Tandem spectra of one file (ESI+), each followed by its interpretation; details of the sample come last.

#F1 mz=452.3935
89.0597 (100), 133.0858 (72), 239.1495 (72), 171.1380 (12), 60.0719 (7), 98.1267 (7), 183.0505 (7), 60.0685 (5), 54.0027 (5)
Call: [M+NH4]+ of C24H50O6; probably CCCCCCCCCCCCCCOCCOCCOCCOCCOCCO or a near isomer. Class: Organooxygen compounds. Estimated probability 0.73. Retention time: 455 s.
Possible structures for C24H50O6 [M+NH4]+ (probability): CCCCCCCCCCCCCCOCCOCCOCCOCCOCCO 73%; not listed 27%
Fragment ions: 171.1380 C10H19O2+; 239.1495 C10H23O6+

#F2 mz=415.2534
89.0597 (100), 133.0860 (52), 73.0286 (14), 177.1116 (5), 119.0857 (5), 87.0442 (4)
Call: [M+H]+ of C18H38O10; best candidate, uncertain: Nonaethylene glycol, OCCOCCOCCOCCOCCOCCOCCOCCOCCO. Class: Organooxygen compounds. Estimated probability 0.53. Retention time: 455 s.
Possible structures for C18H38O10 [M+H]+ (probability): Nonaethylene glycol, OCCOCCOCCOCCOCCOCCOCCOCCOCCO 53%; not listed 47%
Fragment ions: 73.0286 C3H5O2+; 87.0442 C4H7O2+; 89.0597 C4H9O2+; 119.0857 C9H11+; 133.0860 C6H13O3+; 177.1116 C8H17O4+

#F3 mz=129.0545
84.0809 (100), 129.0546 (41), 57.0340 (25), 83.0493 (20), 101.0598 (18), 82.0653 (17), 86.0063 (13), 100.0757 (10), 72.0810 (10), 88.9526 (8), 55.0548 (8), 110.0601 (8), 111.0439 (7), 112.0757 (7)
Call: Mass differences fit CO to 101.0598, CH2O2 to 83.0493. Low-mass fragments fit 101.0598 C5H9O2+, 83.0493 C5H7O+, 57.0340 C3H5O+, 55.0548 C4H7+. Retention time: 456 s.

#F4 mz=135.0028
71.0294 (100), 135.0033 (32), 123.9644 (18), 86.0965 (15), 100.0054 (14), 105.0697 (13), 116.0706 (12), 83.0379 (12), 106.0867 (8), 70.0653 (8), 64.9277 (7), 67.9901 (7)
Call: No annotation. Retention time: 457 s.

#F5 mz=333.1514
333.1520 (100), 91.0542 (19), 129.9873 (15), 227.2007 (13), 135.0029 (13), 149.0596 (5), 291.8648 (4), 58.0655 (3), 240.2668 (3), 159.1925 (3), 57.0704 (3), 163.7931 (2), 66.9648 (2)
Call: Low-mass fragments fit 91.0542 C7H7+, 58.0655 C3H8N+, 57.0704 C4H9+. Retention time: 458 s.

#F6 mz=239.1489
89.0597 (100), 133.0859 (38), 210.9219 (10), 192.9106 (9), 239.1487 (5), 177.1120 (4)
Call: Likely pentaethylene glycol, OCCOCCOCCOCCOCCO (C10H22O6, [M+H]+). Class: Organooxygen compounds. Estimated probability 0.86. Retention time: 458 s.
Possible structures for C10H22O6 [M+H]+ (probability): pentaethylene glycol, OCCOCCOCCOCCOCCO 86%; not listed 14%
Fragment ions: 89.0597 C4H9O2+ (piece *CCOCCO); 133.0859 C6H13O3+ (piece *CCOCCOCCO); 177.1120 C8H17O4+ (piece *CCOCCOCCOCCO); 239.1487 C10H23O6+ precursor

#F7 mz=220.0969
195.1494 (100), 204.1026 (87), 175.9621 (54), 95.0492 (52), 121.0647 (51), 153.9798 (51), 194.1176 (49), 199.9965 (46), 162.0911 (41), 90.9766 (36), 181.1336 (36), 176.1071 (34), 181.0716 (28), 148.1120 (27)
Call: Mass differences fit CO2 to 176.1071. Low-mass fragments fit 148.1120 C10H14N+, 121.0647 C8H9O+, 95.0492 C6H7O+. Retention time: 459 s.

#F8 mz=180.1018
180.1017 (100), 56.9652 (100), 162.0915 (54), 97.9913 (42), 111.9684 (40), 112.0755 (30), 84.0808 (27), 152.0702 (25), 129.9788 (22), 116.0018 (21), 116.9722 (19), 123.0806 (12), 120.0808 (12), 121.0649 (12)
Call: C10H14NO2+; most likely C10H13NO2 as [M+H]+. No structure assigned. Retention time: 460 s.

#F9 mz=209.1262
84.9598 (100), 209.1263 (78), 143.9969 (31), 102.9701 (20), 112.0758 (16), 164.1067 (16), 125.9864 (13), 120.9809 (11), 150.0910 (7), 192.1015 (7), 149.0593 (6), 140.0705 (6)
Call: Best ion formula, uncertain: C9H18N2NaO2+. This ion alone may not settle the call. Much of the strong signal is not assigned to this ion. Retention time: 463 s.

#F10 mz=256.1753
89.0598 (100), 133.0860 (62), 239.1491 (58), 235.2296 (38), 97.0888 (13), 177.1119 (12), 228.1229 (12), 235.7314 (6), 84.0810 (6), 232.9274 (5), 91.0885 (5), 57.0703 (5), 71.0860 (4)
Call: [M+NH4]+ of C10H22O6; best candidate, uncertain: pentaethylene glycol, OCCOCCOCCOCCOCCO. Class: Organooxygen compounds. Estimated probability 0.57. Retention time: 464 s.
Possible structures for C10H22O6 [M+NH4]+ (probability): pentaethylene glycol, OCCOCCOCCOCCOCCO 57%; not listed 43%
Fragment ions: 57.0703 C4H9+; 71.0860 C5H11+; 89.0598 C4H9O2+; 133.0860 C6H13O3+; 177.1119 C8H17O4+; 239.1491 C10H23O6+

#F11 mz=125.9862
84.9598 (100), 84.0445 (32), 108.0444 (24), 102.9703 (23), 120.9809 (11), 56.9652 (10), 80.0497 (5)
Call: Likely calcium adduct ion: CaC3H4NO2+. Estimated probability 0.65. Retention time: 464 s.

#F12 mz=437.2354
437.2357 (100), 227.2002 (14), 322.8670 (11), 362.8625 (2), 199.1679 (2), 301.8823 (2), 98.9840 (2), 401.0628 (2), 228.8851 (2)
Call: Ion formula C18H38NaO10+; adduct and structure open. This ion alone may not settle the call. Retention time: 466 s.

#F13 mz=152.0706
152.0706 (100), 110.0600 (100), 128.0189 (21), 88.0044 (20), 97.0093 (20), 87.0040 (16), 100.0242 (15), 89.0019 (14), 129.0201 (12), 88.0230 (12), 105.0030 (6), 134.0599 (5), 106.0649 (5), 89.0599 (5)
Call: C8H10NO2+; most likely C8H9NO2 as [M+H]+. No structure assigned. Retention time: 468 s.

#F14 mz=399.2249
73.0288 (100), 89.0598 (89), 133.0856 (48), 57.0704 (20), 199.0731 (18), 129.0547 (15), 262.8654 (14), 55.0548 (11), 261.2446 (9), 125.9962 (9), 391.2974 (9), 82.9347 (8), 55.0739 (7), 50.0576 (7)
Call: C17H35O10+; most likely C17H34O10 as [M+H]+. No structure assigned. Estimated probability 0.89. Retention time: 469 s.
Possible structures for C17H34O10 [M+H]+ (probability): O=COCCOCCOCCOCCOCCOCCOCCOCCO (in silico) 17%; O=C(O)CCOCCOCCOCCOCCOCCOCCOCCO 15%; not listed 68%
Fragment ions: 55.0548 C4H7+; 57.0704 C4H9+; 73.0288 C3H5O2+; 89.0598 C4H9O2+; 129.0547 C6H9O3+; 133.0856 C6H13O3+

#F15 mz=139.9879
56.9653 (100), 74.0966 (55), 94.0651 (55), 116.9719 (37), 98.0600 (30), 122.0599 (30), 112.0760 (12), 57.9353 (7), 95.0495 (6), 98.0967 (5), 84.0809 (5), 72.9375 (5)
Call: Reads as inorganic or metal-containing ion. A better scan would help confirm this. Estimated probability 0.78. Retention time: 470 s.

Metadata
Mass spectrometer: Q Exactive
Study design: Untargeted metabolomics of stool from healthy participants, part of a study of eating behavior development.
Run type: blank
Method: C18 RP-UHPLC, Q Exactive, positive mode
Dataset: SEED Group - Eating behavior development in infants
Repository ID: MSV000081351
